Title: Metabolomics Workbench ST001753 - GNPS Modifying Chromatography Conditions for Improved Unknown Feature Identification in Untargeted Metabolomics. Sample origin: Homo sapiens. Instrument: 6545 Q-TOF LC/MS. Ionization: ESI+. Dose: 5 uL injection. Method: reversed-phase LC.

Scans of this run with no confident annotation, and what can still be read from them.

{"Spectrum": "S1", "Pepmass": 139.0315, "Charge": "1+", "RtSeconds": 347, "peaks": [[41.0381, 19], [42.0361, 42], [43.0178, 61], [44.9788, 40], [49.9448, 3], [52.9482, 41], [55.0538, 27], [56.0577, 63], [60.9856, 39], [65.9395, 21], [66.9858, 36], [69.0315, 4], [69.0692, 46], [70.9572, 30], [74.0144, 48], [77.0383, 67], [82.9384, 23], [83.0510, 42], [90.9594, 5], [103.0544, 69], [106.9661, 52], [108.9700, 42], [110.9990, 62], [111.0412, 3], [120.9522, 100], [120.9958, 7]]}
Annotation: Mass differences fit C2H4 to 110.9990, HCl to 103.0544, C6H6 to 60.9856. By mass alone: 103.0544 C8H7+, 77.0383 C6H5+. No confident formula. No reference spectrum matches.

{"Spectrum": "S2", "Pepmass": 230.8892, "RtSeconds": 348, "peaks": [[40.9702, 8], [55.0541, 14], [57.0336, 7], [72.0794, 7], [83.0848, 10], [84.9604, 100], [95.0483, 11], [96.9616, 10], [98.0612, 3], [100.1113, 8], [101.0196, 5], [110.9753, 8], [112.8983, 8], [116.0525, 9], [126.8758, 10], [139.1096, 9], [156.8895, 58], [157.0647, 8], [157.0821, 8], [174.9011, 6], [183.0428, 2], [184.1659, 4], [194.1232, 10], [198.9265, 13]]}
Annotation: Mass differences fit C2H2O3 to 156.8895. No confident formula. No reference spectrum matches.

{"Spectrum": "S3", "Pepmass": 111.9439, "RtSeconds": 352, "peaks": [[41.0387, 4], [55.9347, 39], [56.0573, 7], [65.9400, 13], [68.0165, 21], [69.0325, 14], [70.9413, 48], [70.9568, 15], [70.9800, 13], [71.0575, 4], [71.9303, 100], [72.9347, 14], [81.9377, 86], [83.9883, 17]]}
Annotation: Likely inorganic or metal-containing ion. Estimated probability 0.80.

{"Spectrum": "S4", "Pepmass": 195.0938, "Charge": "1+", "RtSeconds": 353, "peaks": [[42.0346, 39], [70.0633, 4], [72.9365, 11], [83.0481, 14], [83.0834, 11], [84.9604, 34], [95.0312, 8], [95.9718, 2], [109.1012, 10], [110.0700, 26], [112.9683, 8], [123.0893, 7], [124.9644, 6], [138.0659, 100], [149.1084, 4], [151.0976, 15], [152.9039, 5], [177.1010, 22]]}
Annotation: By mass alone: 109.1012 C8H13+, 42.0346 C2H4N+. No confident formula. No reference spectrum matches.

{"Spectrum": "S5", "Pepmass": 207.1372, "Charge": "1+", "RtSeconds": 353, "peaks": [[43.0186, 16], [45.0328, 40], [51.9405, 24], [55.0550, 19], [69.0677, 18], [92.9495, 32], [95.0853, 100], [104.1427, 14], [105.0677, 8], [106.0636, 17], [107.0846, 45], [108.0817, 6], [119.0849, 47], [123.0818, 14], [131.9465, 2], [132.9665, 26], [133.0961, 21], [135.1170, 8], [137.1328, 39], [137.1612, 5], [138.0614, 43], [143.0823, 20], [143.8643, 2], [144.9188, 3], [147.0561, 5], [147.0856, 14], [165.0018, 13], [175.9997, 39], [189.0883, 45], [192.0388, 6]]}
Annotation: Best ion formula, uncertain: C13H19O2+.

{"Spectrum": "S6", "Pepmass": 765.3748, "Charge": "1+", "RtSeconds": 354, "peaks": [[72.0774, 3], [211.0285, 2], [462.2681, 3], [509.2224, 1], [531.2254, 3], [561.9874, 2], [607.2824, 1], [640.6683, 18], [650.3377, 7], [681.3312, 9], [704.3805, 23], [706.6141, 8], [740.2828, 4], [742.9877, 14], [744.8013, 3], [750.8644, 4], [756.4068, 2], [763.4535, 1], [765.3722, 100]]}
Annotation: Ion formula C32H54N8NaO12+; adduct and structure open. This ion alone may not settle the call.

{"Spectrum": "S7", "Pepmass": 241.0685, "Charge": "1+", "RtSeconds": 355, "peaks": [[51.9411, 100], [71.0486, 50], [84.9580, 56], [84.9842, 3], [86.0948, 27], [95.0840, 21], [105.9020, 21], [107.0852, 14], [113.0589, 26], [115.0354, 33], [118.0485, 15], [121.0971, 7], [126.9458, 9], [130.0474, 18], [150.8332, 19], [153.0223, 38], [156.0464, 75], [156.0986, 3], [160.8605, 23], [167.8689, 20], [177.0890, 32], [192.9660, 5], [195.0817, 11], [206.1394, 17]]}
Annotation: By mass alone: 118.0485 C4H8NO3+, 107.0852 C8H11+. No confident formula. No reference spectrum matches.

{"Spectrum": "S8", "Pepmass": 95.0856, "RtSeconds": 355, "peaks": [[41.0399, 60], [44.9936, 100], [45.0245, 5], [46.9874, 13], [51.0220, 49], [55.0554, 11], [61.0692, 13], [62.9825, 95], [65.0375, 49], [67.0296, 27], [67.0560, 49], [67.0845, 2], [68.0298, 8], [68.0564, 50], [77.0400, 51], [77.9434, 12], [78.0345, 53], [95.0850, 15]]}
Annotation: Best ion formula, uncertain: C7H11+. The call may need more than this one scan. Much of the strong signal is not assigned to this ion.

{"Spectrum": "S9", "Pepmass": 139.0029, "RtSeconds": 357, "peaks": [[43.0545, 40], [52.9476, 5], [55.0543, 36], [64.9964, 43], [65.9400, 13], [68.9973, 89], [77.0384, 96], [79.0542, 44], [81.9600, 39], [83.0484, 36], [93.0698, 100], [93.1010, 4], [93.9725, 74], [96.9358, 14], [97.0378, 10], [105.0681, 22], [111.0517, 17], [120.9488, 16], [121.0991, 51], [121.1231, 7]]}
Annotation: No confident formula. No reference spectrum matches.

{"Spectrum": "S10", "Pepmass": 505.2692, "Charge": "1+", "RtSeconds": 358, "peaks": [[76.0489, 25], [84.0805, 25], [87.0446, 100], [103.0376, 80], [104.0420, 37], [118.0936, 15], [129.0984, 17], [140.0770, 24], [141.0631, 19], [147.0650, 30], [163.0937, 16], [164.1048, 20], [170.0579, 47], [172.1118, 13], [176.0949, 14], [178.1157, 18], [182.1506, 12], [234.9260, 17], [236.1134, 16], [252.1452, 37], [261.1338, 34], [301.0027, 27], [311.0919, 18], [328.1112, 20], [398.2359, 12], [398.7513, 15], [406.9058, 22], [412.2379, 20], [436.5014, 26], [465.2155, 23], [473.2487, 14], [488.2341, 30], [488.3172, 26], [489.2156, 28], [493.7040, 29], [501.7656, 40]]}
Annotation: By mass alone: 172.1118 C12H14N+, 87.0446 C4H7O2+, 84.0805 C5H10N+. Often a marker: 84.0805 (lysine or pipecolate immonium); isomers are possible. No confident formula. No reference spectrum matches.

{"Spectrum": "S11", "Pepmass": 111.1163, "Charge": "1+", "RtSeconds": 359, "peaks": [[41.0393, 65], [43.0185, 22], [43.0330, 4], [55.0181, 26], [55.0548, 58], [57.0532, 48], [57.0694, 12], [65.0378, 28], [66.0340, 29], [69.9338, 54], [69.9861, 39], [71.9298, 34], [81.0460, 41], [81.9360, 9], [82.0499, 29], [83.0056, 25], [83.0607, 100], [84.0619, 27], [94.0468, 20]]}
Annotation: Best ion formula, uncertain: C8H15+. The call may need more than this one scan. Much of the strong signal is not assigned to this ion.

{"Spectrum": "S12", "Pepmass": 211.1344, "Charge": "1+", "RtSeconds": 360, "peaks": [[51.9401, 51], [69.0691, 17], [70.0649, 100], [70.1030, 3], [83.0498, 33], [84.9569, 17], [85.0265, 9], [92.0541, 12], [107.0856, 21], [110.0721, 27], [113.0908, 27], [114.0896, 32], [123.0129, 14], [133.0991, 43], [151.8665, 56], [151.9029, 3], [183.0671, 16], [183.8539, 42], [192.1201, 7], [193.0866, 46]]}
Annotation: By mass alone: 107.0856 C8H11+, 83.0498 C5H7O+. No confident formula. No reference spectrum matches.

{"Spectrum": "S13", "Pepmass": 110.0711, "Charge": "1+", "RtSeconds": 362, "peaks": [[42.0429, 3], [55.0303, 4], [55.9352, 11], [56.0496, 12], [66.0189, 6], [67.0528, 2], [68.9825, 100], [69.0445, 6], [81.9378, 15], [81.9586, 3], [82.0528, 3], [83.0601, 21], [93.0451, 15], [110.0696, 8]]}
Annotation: Ion formula C5H8N3+; adduct and structure open. May be an in-source fragment. Much of the strong signal is not assigned to this ion.

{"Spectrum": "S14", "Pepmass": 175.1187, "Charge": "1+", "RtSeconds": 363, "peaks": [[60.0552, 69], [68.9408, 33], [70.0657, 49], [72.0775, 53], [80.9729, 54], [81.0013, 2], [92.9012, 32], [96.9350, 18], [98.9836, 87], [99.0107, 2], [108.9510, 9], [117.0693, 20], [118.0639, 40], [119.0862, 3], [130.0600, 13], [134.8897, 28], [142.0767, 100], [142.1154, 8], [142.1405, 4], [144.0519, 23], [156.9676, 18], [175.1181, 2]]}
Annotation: Best ion formula, uncertain: C6H15N4O2+. Much of the strong signal is not assigned to this ion.

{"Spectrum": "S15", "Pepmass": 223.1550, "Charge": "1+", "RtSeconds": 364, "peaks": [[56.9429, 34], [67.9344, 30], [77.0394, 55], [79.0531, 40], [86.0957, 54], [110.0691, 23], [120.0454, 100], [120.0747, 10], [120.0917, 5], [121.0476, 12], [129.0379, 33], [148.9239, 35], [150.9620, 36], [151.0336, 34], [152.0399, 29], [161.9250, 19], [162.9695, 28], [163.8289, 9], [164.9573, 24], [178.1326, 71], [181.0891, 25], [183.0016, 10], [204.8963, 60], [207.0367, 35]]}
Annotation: Best ion formula, uncertain: C11H19N4O+. The call may need more than this one scan. Much of the strong signal is not assigned to this ion.
